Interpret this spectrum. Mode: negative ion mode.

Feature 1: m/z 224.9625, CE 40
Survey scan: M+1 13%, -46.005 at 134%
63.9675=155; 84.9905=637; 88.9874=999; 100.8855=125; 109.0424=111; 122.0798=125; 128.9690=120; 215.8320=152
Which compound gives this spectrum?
Likely inorganic or metal-containing ion. (p = 0.65). RT 333 s.

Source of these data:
Sample origin: Canis lupus familiaris
MS platform: Thermo Q Exactive Orbitrap
Material: serum
Run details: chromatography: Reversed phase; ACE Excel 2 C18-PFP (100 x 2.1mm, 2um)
Dataset: Canine Diabetes - Preliminary Evaluation of Testing Methods
